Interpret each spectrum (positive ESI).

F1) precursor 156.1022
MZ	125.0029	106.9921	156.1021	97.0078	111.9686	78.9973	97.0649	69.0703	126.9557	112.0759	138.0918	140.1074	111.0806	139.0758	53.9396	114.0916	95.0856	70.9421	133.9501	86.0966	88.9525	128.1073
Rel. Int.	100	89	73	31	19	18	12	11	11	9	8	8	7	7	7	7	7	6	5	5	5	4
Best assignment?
Composition C8H14NO2+; not identified further. This ion alone may not settle the call. Much of the strong signal is not assigned to this ion. Elutes at 1.3 min.

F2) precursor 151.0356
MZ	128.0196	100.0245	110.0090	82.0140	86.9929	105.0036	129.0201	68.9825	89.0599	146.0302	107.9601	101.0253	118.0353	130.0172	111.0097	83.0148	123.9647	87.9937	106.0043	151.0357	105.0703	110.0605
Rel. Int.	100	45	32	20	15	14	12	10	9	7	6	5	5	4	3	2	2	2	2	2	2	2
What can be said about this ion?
Likely magnesium adduct ion: MgC5H7N2O2+. Elutes at 1.3 min.

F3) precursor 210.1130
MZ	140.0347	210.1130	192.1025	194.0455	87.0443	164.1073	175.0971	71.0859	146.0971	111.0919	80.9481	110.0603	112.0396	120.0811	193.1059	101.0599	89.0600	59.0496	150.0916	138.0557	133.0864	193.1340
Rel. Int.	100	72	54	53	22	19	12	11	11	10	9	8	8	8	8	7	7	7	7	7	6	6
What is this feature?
Ion C11H16NO3+, likely [M+H]+ of C11H15NO3; structure open. Elutes at 1.3 min.
Annotated peaks: 59.0496 = C3H7O+ loss of C8H9NO2; 71.0859 = C5H11+ loss of C6H5NO3; 87.0443 = C4H7O2+ loss of C7H9NO; 101.0599 = C5H9O2+ loss of C6H7NO; 110.0603 = C6H8NO+ loss of C5H8O2; 112.0396 = C5H6NO2+ loss of C6H10O; 120.0811 = C8H10N+ loss of C3H6O3; 138.0557 = C7H8NO2+ loss of C4H8O; 140.0347 = C6H6NO3+ loss of C5H10; 146.0971 = C10H12N+ loss of CH2O2 + H2O; 150.0916 = C9H12NO+ loss of C2H4O2; 164.1073 = C10H14NO+ loss of CH2O2; 192.1025 = C11H14NO2+ loss of H2O; 210.1130 = precursor
Candidates for C11H15NO3 [M+H]+, with the chance of each: CC(C)CCOC(=O)c1cccnc1O (in silico): 0.15; CCC(C)COC(=O)c1cccnc1O (in silico): 0.03; something else: 0.82

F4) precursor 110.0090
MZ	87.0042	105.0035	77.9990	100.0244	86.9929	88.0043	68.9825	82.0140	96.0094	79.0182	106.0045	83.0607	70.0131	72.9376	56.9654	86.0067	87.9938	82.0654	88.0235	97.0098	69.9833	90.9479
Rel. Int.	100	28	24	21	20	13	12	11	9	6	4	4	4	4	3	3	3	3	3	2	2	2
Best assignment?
Likely magnesium adduct ion: MgC3H4NO2+. Elutes at 1.3 min.

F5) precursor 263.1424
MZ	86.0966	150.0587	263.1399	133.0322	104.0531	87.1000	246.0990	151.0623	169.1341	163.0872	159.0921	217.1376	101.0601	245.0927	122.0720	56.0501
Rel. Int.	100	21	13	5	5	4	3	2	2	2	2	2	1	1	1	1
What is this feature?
[M+H]+ of C11H22N2O3S; probably Leu-met, CSCCC(NC(=O)C(N)CC(C)C)C(=O)O or a near isomer. Likely class: Carboxylic acids and derivatives. Elutes at 1.3 min.
Annotated peaks: 86.0966 = C5H12N+ loss of C6H11NO3S; 104.0531 = C4H10NS+ loss of C7H13NO3; 133.0322 = C5H9O2S+ loss of C6H14N2O; 150.0587 = C5H12NO2S+ loss of C6H11NO; 263.1399 = precursor
Candidates for C11H22N2O3S [M+H]+, with the chance of each: Leu-met, CSCCC(NC(=O)C(N)CC(C)C)C(=O)O: 0.25; H-Ile-Met-OH, CCC(C)C(N)C(=O)NC(CCSC)C(=O)O: 0.07; something else: 0.68

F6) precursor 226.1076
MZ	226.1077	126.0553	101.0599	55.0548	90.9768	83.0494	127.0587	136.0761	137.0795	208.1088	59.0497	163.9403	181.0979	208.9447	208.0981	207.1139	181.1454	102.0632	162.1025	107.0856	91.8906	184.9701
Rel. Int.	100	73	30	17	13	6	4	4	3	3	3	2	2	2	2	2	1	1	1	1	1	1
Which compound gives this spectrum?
Ion formula probably C11H16NO4+. Elutes at 1.3 min.
Annotated peaks: 55.0548 = C4H7+ loss of C7H9NO4; 59.0497 = C3H7O+ loss of C8H9NO3; 83.0494 = C5H7O+ loss of C6H9NO3; 101.0599 = C5H9O2+ loss of C6H7NO2; 126.0553 = C6H8NO2+ loss of C5H8O2; 136.0761 = C8H10NO+ loss of C3H6O3; 226.1077 = precursor
Candidates for C11H15NO4 [M+H]+, with the chance of each: 5-(3-hydroxy-2-methyl-4-oxo-1-pyridinyl)pentanoic acid, Cc1c(O)c(=O)ccn1CCCCC(=O)O: 0.35; something else: 0.65

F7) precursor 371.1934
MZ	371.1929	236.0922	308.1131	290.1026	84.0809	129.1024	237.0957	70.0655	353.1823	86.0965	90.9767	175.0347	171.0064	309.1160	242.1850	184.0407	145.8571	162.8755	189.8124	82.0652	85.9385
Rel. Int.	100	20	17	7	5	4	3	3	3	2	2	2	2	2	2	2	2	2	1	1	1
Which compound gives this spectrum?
Ion C16H27N4O6+, likely [M+H]+ of C16H26N4O6; structure open. Likely class: Carboxylic acids and derivatives. A better scan would help confirm this. Elutes at 1.3 min.
Annotated peaks: 70.0655 = C4H8N+; 82.0652 = C5H8N+; 84.0809 = C5H10N+; 86.0965 = C5H12N+; 129.1024 = C6H13N2O+; 175.0347 = C5H7N2O5+ loss of C11H20N2O; 236.0922 = C12H14NO4+ loss of C4H13N3O2; 353.1823 = C16H25N4O5+ loss of H2O; 371.1929 = precursor

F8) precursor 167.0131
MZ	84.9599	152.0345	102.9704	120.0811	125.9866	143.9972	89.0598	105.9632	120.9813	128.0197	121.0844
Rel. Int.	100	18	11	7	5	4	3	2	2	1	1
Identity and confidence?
Reads as inorganic or metal-containing ion. Elutes at 1.4 min.

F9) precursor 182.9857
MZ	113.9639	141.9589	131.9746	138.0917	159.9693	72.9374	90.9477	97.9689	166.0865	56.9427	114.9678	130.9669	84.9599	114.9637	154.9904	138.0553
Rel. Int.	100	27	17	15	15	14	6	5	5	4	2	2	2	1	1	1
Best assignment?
Reads as inorganic or metal-containing ion. Elutes at 1.4 min.

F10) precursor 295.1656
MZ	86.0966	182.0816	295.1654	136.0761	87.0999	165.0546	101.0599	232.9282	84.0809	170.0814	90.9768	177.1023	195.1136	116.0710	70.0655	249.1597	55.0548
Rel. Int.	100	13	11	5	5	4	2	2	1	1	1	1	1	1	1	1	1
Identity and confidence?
Tentatively H-Leu-Tyr-OH, CC(C)CC(N)C(=O)NC(Cc1ccc(O)cc1)C(=O)O or a related isomer (C15H22N2O4, [M+H]+). Likely class: Carboxylic acids and derivatives. Elutes at 1.4 min.
Annotated peaks: 86.0966 = C5H12N+; 136.0761 = C8H10NO+ loss of C7H13NO3; 182.0816 = C9H12NO3+ loss of C6H11NO; 295.1654 = precursor
Candidates for C15H22N2O4 [M+H]+, with the chance of each: H-Leu-Tyr-OH, CC(C)CC(N)C(=O)NC(Cc1ccc(O)cc1)C(=O)O: 0.65; Ile-Tyr, CCC(C)C(N)C(=O)NC(Cc1ccc(O)cc1)C(=O)O: 0.11; something else: 0.24

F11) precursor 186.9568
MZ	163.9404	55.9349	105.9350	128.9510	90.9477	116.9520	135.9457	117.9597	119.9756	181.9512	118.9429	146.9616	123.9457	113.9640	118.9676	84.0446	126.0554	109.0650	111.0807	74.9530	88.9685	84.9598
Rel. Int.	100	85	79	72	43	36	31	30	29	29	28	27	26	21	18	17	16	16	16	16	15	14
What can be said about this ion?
Reads as inorganic or metal-containing ion. Elutes at 1.4 min.

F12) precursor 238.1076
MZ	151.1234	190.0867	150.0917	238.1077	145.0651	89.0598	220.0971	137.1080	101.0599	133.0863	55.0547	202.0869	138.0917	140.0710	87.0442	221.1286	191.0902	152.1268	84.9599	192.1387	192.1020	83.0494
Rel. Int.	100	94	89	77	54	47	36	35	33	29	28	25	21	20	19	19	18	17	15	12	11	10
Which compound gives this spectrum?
Ion formula probably C12H16NO4+. Elutes at 1.4 min.
Annotated peaks: 55.0547 = C4H7+ loss of C8H9NO4; 83.0494 = C5H7O+ loss of C7H9NO3; 87.0442 = C4H7O2+ loss of C8H9NO2; 89.0598 = C4H9O2+ loss of C8H7NO2; 101.0599 = C5H9O2+ loss of C7H7NO2; 133.0863 = C6H13O3+ loss of C6H3NO; 138.0917 = C8H12NO+ loss of C4H4O3; 140.0710 = C7H10NO2+ loss of C5H6O2; 145.0651 = C10H9O+ loss of C2H7NO3; 150.0917 = C9H12NO+ loss of C3H4O3; 190.0867 = C11H12NO2+ loss of CH4O2; 192.1020 = C11H14NO2+ loss of CH2O2; 202.0869 = C12H12NO2+ loss of 2 H2O; 220.0971 = C12H14NO3+ loss of H2O; 238.1077 = precursor

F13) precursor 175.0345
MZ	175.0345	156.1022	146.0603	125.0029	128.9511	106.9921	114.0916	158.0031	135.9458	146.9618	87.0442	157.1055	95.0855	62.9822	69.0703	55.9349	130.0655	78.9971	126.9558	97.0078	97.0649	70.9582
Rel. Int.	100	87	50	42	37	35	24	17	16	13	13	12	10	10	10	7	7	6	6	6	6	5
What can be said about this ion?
Formula: undetermined. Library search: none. Elutes at 1.4 min.

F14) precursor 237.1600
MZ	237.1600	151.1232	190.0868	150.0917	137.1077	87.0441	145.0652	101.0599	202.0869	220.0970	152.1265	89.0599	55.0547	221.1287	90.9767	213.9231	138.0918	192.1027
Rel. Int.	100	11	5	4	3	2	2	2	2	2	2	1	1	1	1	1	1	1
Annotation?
Composition C13H21N2O2+; not identified further. A better scan would help confirm this. Elutes at 1.5 min.
Annotated peaks: 55.0547 = C4H7+ loss of C9H14N2O2; 87.0441 = C4H7O2+ loss of C9H14N2; 101.0599 = C5H9O2+ loss of C8H12N2; 137.1077 = C8H13N2+ loss of C5H8O2; 138.0918 = C8H12NO+ loss of C5H9NO; 145.0652 = C10H9O+ loss of C3H12N2O; 150.0917 = C9H12NO+ loss of C4H9NO; 151.1232 = C9H15N2+ loss of C4H6O2; 192.1027 = C11H14NO2+ loss of C2H7N; 221.1287 = C12H17N2O2+ loss of CH4; 237.1600 = precursor

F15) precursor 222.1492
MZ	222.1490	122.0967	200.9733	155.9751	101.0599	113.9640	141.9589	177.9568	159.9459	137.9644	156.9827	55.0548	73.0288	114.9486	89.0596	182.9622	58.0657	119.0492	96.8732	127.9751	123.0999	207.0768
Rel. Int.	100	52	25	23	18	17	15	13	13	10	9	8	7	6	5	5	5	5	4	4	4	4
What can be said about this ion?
Composition C13H20NO2+; not identified further. Elutes at 1.5 min.

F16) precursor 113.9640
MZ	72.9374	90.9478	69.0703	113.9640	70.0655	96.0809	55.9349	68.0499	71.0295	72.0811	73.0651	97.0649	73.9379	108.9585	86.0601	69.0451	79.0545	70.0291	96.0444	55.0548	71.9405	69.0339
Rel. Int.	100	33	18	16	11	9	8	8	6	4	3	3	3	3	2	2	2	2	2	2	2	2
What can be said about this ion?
Likely iron adduct ion: FeC2H4NO+. Elutes at 1.5 min.

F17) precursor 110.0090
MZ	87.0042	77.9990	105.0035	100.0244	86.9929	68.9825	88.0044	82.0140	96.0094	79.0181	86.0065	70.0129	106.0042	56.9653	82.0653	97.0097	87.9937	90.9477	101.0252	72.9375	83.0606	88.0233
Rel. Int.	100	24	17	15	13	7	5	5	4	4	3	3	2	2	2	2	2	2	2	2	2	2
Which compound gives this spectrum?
Likely magnesium adduct ion: MgC3H4NO2+. Elutes at 1.5 min.

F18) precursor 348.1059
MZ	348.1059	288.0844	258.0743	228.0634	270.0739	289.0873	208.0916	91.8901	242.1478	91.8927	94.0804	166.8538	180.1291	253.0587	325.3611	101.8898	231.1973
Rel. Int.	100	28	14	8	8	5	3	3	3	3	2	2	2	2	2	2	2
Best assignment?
Ion formula probably C15H19NNaO7+. This ion alone may not settle the call. Elutes at 1.5 min.
Annotated peaks: 228.0634 = C11H11NNaO3+ loss of C4H8O4; 258.0743 = C12H13NNaO4+ loss of C3H6O3; 270.0739 = C13H13NNaO4+ loss of C2H6O3; 288.0844 = C13H15NNaO5+ loss of C2H4O2; 348.1059 = precursor

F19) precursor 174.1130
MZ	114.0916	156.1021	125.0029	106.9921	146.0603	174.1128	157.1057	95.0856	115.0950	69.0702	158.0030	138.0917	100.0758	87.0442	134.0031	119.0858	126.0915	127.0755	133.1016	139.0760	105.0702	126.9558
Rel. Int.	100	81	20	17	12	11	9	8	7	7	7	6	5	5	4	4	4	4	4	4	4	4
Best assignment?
Ion C8H16NO3+, likely [M+H]+ of C8H15NO3; structure open. Elutes at 1.5 min.
Annotated peaks: 69.0702 = C5H9+ loss of C3H7NO3; 87.0442 = C4H7O2+ loss of C4H9NO; 95.0856 = C7H11+ loss of CH5NO3; 100.0758 = C5H10NO+ loss of C3H6O2; 114.0916 = C6H12NO+ loss of C2H4O2; 138.0917 = C8H12NO+ loss of 2 H2O; 156.1021 = C8H14NO2+ loss of H2O; 174.1128 = precursor

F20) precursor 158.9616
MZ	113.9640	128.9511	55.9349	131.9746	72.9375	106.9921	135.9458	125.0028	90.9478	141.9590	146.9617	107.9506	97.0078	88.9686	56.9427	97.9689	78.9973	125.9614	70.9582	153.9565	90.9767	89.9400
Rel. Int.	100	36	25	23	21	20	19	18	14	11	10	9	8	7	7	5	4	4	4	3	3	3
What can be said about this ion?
Reads as inorganic or metal-containing ion. Elutes at 1.6 min.

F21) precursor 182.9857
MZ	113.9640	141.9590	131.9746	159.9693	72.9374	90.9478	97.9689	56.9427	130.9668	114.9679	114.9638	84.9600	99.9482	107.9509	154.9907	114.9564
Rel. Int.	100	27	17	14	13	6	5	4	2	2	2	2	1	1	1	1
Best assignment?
Reads as inorganic or metal-containing ion. Elutes at 1.6 min.

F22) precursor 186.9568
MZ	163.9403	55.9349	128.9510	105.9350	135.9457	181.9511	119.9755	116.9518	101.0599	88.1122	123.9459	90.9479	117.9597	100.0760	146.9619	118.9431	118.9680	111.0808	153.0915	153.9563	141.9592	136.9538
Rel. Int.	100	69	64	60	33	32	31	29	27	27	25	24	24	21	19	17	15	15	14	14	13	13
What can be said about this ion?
Reads as inorganic or metal-containing ion. Elutes at 1.6 min.

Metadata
Species: Homo sapiens
Acquired on: Q Exactive
Study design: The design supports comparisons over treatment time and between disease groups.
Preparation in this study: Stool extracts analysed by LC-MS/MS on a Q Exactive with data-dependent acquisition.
Sample: material: feces; clinical group: inflammatory bowel disease; time: week 2
Dataset: Untargeted Metabolomics Samples UCSD
